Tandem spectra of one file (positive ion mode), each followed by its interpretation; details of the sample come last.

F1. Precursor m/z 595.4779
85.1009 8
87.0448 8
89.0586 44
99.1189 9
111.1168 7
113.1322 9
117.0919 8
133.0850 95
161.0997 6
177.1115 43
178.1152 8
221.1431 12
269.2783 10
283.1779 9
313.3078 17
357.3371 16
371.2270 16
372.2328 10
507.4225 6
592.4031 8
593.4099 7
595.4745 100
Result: C32H67O9+; most likely C32H66O9 as [M+H]+. No structure assigned. This scan alone may not settle the call. Confidence 0.77. RT = 7.7 min.
Peaks: 85.1009: C6H13+; 87.0448: C4H7O2+; 111.1168: C8H15+; 113.1322: C8H17+; 357.3371: C22H45O3+; 371.2270: C16H35O9+; 595.4745: C32H67O9+ precursor
Structure candidates for C32H66O9 [M+H]+, most likely first: 31% CCCCCCCCCCCCCCCCOCCOCCOCCOCCOCCOCCOCCOCCO; 69% other

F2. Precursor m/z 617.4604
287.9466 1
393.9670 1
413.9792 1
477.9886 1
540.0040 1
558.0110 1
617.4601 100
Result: Ion formula C32H66NaO9+; adduct and structure open. Another ion of the same compound would help confirm this. RT = 7.7 min

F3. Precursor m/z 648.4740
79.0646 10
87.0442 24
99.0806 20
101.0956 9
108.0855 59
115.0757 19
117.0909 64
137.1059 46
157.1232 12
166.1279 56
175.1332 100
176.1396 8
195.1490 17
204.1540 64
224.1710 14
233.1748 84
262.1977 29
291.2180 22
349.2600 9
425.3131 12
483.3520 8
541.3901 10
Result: Fragments with one fitting formula: 117.0909 C6H13O2+, 115.0757 C6H11O2+, 99.0806 C6H11O+, 87.0442 C4H7O2+. No confident formula. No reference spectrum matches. RT = 7.7 min
